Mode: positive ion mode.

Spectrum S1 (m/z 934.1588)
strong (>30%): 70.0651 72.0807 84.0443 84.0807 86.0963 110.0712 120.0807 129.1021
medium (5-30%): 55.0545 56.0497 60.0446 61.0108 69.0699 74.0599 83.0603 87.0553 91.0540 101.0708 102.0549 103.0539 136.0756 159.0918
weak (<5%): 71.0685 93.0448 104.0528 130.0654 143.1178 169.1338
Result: Small ions: 159.0918 C10H11N2+, 110.0712 C5H8N3+, 103.0539 C8H7+, 102.0549 C4H8NO2+, 101.0708 C4H9N2O+, 91.0540 C7H7+, 87.0553 C3H7N2O+, 86.0963 C5H12N+, 84.0807 C5H10N+, 84.0443 C4H6NO+, 83.0603 C4H7N2+, 74.0599 C3H8NO+, 72.0807 C4H10N+, 70.0651 C4H8N+, 69.0699 C5H9+, 60.0446 C2H6NO+, 56.0497 C3H6N+, 55.0545 C4H7+. RT = 318 s

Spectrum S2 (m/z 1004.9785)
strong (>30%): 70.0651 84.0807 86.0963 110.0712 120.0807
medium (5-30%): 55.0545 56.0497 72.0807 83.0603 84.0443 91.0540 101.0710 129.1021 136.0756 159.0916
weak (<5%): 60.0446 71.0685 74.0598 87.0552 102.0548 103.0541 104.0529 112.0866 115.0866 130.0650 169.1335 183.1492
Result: Small ions: 159.0916 C10H11N2+, 110.0712 C5H8N3+, 101.0710 C4H9N2O+, 91.0540 C7H7+, 86.0963 C5H12N+, 84.0807 C5H10N+, 84.0443 C4H6NO+, 83.0603 C4H7N2+, 72.0807 C4H10N+, 70.0651 C4H8N+, 56.0497 C3H6N+, 55.0545 C4H7+. RT = 315 s

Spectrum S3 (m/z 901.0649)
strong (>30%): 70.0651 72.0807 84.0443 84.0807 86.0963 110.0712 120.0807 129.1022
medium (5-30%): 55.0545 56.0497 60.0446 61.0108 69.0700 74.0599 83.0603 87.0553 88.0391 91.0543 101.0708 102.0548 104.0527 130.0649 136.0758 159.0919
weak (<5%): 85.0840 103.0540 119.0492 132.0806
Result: Small ions: 159.0919 C10H11N2+, 130.0649 C9H8N+, 110.0712 C5H8N3+, 102.0548 C4H8NO2+, 101.0708 C4H9N2O+, 91.0543 C7H7+, 88.0391 C3H6NO2+, 87.0553 C3H7N2O+, 86.0963 C5H12N+, 84.0807 C5H10N+, 84.0443 C4H6NO+, 83.0603 C4H7N2+, 74.0599 C3H8NO+, 72.0807 C4H10N+, 70.0651 C4H8N+, 69.0700 C5H9+, 60.0446 C2H6NO+, 56.0497 C3H6N+, 55.0545 C4H7+. RT = 313 s

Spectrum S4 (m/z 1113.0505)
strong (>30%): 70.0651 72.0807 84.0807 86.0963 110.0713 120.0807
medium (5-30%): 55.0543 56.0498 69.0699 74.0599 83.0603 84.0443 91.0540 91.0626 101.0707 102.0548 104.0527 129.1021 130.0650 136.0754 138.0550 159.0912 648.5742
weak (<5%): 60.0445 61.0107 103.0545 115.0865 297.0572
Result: Small ions: 159.0912 C10H11N2+, 138.0550 C7H8NO2+, 130.0650 C9H8N+, 110.0713 C5H8N3+, 102.0548 C4H8NO2+, 101.0707 C4H9N2O+, 91.0540 C7H7+, 86.0963 C5H12N+, 84.0807 C5H10N+, 84.0443 C4H6NO+, 83.0603 C4H7N2+, 74.0599 C3H8NO+, 72.0807 C4H10N+, 70.0651 C4H8N+, 69.0699 C5H9+, 56.0498 C3H6N+, 55.0543 C4H7+. RT = 313 s

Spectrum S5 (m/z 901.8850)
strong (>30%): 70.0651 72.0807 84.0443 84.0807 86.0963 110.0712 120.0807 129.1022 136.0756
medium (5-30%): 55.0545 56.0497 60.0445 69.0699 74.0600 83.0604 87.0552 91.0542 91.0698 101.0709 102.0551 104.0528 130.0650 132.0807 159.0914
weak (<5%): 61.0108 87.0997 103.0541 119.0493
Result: Small ions: 159.0914 C10H11N2+, 132.0807 C9H10N+, 130.0650 C9H8N+, 110.0712 C5H8N3+, 102.0551 C4H8NO2+, 101.0709 C4H9N2O+, 91.0542 C7H7+, 87.0552 C3H7N2O+, 86.0963 C5H12N+, 84.0807 C5H10N+, 84.0443 C4H6NO+, 83.0604 C4H7N2+, 74.0600 C3H8NO+, 72.0807 C4H10N+, 70.0651 C4H8N+, 69.0699 C5H9+, 60.0445 C2H6NO+, 56.0497 C3H6N+, 55.0545 C4H7+. RT = 314 s

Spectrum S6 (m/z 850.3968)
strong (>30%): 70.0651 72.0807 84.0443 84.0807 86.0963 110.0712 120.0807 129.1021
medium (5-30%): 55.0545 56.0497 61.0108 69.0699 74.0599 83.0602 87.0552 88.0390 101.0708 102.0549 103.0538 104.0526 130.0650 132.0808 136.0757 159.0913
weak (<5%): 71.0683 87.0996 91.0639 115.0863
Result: Small ions: 159.0913 C10H11N2+, 132.0808 C9H10N+, 130.0650 C9H8N+, 110.0712 C5H8N3+, 103.0538 C8H7+, 102.0549 C4H8NO2+, 101.0708 C4H9N2O+, 88.0390 C3H6NO2+, 87.0552 C3H7N2O+, 86.0963 C5H12N+, 84.0807 C5H10N+, 84.0443 C4H6NO+, 83.0602 C4H7N2+, 74.0599 C3H8NO+, 72.0807 C4H10N+, 70.0651 C4H8N+, 69.0699 C5H9+, 56.0497 C3H6N+, 55.0545 C4H7+. RT = 316 s

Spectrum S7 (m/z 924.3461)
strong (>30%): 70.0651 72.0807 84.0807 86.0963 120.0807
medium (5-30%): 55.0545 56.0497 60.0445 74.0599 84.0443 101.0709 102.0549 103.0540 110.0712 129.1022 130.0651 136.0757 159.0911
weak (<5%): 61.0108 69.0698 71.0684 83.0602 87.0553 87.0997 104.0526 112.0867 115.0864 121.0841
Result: Small ions: 159.0911 C10H11N2+, 130.0651 C9H8N+, 110.0712 C5H8N3+, 103.0540 C8H7+, 102.0549 C4H8NO2+, 101.0709 C4H9N2O+, 86.0963 C5H12N+, 84.0807 C5H10N+, 84.0443 C4H6NO+, 74.0599 C3H8NO+, 72.0807 C4H10N+, 70.0651 C4H8N+, 60.0445 C2H6NO+, 56.0497 C3H6N+, 55.0545 C4H7+. RT = 316 s

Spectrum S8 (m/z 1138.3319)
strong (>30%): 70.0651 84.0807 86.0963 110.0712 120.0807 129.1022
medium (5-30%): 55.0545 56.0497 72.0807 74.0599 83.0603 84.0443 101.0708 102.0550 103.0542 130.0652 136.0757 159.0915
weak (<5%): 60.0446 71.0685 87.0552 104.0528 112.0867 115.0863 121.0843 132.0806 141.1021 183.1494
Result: Small ions: 159.0915 C10H11N2+, 130.0652 C9H8N+, 110.0712 C5H8N3+, 103.0542 C8H7+, 102.0550 C4H8NO2+, 101.0708 C4H9N2O+, 86.0963 C5H12N+, 84.0807 C5H10N+, 84.0443 C4H6NO+, 83.0603 C4H7N2+, 74.0599 C3H8NO+, 72.0807 C4H10N+, 70.0651 C4H8N+, 56.0497 C3H6N+, 55.0545 C4H7+. RT = 312 s

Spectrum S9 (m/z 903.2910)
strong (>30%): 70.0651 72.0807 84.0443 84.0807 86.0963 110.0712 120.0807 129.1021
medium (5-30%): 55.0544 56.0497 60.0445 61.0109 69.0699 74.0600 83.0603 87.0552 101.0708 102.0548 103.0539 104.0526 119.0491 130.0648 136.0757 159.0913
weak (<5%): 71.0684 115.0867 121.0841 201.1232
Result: Small ions: 159.0913 C10H11N2+, 130.0648 C9H8N+, 110.0712 C5H8N3+, 103.0539 C8H7+, 102.0548 C4H8NO2+, 101.0708 C4H9N2O+, 87.0552 C3H7N2O+, 86.0963 C5H12N+, 84.0807 C5H10N+, 84.0443 C4H6NO+, 83.0603 C4H7N2+, 74.0600 C3H8NO+, 72.0807 C4H10N+, 70.0651 C4H8N+, 69.0699 C5H9+, 60.0445 C2H6NO+, 56.0497 C3H6N+, 55.0544 C4H7+. RT = 314 s

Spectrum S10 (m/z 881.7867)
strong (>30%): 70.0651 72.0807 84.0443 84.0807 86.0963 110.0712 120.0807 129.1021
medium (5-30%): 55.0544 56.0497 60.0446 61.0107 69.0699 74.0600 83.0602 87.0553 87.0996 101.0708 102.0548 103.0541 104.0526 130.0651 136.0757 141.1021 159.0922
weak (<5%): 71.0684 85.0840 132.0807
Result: Small ions: 159.0922 C10H11N2+, 141.1021 C7H13N2O+, 130.0651 C9H8N+, 110.0712 C5H8N3+, 103.0541 C8H7+, 102.0548 C4H8NO2+, 101.0708 C4H9N2O+, 87.0553 C3H7N2O+, 86.0963 C5H12N+, 84.0807 C5H10N+, 84.0443 C4H6NO+, 83.0602 C4H7N2+, 74.0600 C3H8NO+, 72.0807 C4H10N+, 70.0651 C4H8N+, 69.0699 C5H9+, 60.0446 C2H6NO+, 56.0497 C3H6N+, 55.0544 C4H7+. RT = 317 s

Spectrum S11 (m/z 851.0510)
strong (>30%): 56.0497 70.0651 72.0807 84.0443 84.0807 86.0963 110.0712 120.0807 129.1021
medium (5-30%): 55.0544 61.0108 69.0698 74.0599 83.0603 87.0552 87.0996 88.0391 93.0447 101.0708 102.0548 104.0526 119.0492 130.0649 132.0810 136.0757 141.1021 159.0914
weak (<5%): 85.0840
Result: Small ions: 159.0914 C10H11N2+, 141.1021 C7H13N2O+, 132.0810 C9H10N+, 130.0649 C9H8N+, 110.0712 C5H8N3+, 102.0548 C4H8NO2+, 101.0708 C4H9N2O+, 93.0447 C5H5N2+, 88.0391 C3H6NO2+, 87.0552 C3H7N2O+, 86.0963 C5H12N+, 84.0807 C5H10N+, 84.0443 C4H6NO+, 83.0603 C4H7N2+, 74.0599 C3H8NO+, 72.0807 C4H10N+, 70.0651 C4H8N+, 69.0698 C5H9+, 56.0497 C3H6N+, 55.0544 C4H7+. RT = 311 s

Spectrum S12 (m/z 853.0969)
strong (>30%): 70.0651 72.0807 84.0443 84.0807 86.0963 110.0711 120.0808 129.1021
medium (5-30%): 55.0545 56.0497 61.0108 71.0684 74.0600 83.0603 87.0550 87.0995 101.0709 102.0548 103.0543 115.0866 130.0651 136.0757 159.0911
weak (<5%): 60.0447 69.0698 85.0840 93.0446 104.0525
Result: Small ions: 159.0911 C10H11N2+, 130.0651 C9H8N+, 115.0866 C5H11N2O+, 110.0711 C5H8N3+, 103.0543 C8H7+, 102.0548 C4H8NO2+, 101.0709 C4H9N2O+, 87.0550 C3H7N2O+, 86.0963 C5H12N+, 84.0807 C5H10N+, 84.0443 C4H6NO+, 83.0603 C4H7N2+, 74.0600 C3H8NO+, 72.0807 C4H10N+, 70.0651 C4H8N+, 56.0497 C3H6N+, 55.0545 C4H7+. RT = 313 s

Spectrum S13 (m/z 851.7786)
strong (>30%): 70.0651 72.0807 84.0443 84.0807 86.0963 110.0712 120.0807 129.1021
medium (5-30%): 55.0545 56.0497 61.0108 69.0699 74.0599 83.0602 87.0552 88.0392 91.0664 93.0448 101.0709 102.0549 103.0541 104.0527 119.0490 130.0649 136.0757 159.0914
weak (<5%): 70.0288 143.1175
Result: Small ions: 159.0914 C10H11N2+, 130.0649 C9H8N+, 110.0712 C5H8N3+, 103.0541 C8H7+, 102.0549 C4H8NO2+, 101.0709 C4H9N2O+, 93.0448 C5H5N2+, 88.0392 C3H6NO2+, 87.0552 C3H7N2O+, 86.0963 C5H12N+, 84.0807 C5H10N+, 84.0443 C4H6NO+, 83.0602 C4H7N2+, 74.0599 C3H8NO+, 72.0807 C4H10N+, 70.0651 C4H8N+, 69.0699 C5H9+, 56.0497 C3H6N+, 55.0545 C4H7+. RT = 313 s

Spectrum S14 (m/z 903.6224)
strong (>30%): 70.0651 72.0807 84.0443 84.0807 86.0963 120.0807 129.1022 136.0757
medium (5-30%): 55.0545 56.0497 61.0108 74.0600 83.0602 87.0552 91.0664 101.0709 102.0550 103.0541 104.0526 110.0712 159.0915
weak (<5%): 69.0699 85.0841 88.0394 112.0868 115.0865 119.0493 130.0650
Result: Small ions: 159.0915 C10H11N2+, 110.0712 C5H8N3+, 103.0541 C8H7+, 102.0550 C4H8NO2+, 101.0709 C4H9N2O+, 87.0552 C3H7N2O+, 86.0963 C5H12N+, 84.0807 C5H10N+, 84.0443 C4H6NO+, 83.0602 C4H7N2+, 74.0600 C3H8NO+, 72.0807 C4H10N+, 70.0651 C4H8N+, 56.0497 C3H6N+, 55.0545 C4H7+. RT = 318 s

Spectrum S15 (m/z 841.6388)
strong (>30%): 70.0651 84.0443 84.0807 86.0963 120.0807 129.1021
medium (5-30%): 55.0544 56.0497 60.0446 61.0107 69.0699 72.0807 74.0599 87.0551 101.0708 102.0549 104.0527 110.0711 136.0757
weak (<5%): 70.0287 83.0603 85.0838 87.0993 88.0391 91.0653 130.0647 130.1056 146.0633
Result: Small ions: 110.0711 C5H8N3+, 102.0549 C4H8NO2+, 101.0708 C4H9N2O+, 87.0551 C3H7N2O+, 86.0963 C5H12N+, 84.0807 C5H10N+, 84.0443 C4H6NO+, 74.0599 C3H8NO+, 72.0807 C4H10N+, 70.0651 C4H8N+, 69.0699 C5H9+, 60.0446 C2H6NO+, 56.0497 C3H6N+, 55.0544 C4H7+. RT = 317 s

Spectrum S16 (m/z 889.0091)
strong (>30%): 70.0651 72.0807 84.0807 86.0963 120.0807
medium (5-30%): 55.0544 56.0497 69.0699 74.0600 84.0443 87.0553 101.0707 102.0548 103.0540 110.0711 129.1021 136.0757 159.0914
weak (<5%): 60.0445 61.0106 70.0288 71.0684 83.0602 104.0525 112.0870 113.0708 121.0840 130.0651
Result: Small ions: 159.0914 C10H11N2+, 110.0711 C5H8N3+, 103.0540 C8H7+, 102.0548 C4H8NO2+, 101.0707 C4H9N2O+, 87.0553 C3H7N2O+, 86.0963 C5H12N+, 84.0807 C5H10N+, 84.0443 C4H6NO+, 74.0600 C3H8NO+, 72.0807 C4H10N+, 70.0651 C4H8N+, 69.0699 C5H9+, 56.0497 C3H6N+, 55.0544 C4H7+. RT = 317 s

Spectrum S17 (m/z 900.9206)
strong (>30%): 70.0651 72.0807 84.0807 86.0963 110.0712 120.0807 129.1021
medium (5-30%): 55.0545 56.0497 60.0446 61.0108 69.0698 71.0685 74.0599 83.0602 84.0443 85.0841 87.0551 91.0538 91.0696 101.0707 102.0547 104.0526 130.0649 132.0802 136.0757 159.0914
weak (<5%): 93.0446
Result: Small ions: 159.0914 C10H11N2+, 132.0802 C9H10N+, 130.0649 C9H8N+, 110.0712 C5H8N3+, 102.0547 C4H8NO2+, 101.0707 C4H9N2O+, 91.0538 C7H7+, 87.0551 C3H7N2O+, 86.0963 C5H12N+, 84.0807 C5H10N+, 84.0443 C4H6NO+, 83.0602 C4H7N2+, 74.0599 C3H8NO+, 72.0807 C4H10N+, 70.0651 C4H8N+, 69.0698 C5H9+, 60.0446 C2H6NO+, 56.0497 C3H6N+, 55.0545 C4H7+. RT = 311 s

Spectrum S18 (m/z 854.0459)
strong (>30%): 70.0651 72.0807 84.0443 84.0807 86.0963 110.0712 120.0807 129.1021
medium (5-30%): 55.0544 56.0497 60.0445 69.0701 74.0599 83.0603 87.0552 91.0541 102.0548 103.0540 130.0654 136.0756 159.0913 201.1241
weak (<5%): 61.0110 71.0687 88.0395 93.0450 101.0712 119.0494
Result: Small ions: 159.0913 C10H11N2+, 130.0654 C9H8N+, 110.0712 C5H8N3+, 103.0540 C8H7+, 102.0548 C4H8NO2+, 91.0541 C7H7+, 87.0552 C3H7N2O+, 86.0963 C5H12N+, 84.0807 C5H10N+, 84.0443 C4H6NO+, 83.0603 C4H7N2+, 74.0599 C3H8NO+, 72.0807 C4H10N+, 70.0651 C4H8N+, 69.0701 C5H9+, 60.0445 C2H6NO+, 56.0497 C3H6N+, 55.0544 C4H7+. RT = 313 s

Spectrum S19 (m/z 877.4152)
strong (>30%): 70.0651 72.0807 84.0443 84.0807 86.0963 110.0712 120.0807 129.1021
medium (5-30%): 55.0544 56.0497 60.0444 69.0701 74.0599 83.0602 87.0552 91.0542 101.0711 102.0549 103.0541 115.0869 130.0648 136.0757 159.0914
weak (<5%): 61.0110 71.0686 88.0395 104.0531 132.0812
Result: Small ions: 159.0914 C10H11N2+, 130.0648 C9H8N+, 115.0869 C5H11N2O+, 110.0712 C5H8N3+, 103.0541 C8H7+, 102.0549 C4H8NO2+, 101.0711 C4H9N2O+, 91.0542 C7H7+, 87.0552 C3H7N2O+, 86.0963 C5H12N+, 84.0807 C5H10N+, 84.0443 C4H6NO+, 83.0602 C4H7N2+, 74.0599 C3H8NO+, 72.0807 C4H10N+, 70.0651 C4H8N+, 69.0701 C5H9+, 60.0444 C2H6NO+, 56.0497 C3H6N+, 55.0544 C4H7+. RT = 311 s

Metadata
Species: Mus musculus
Acquired on: Q Exactive
Material: liver
Extract: 70% methanol
Dataset: BAAT knockout mouse metabolome
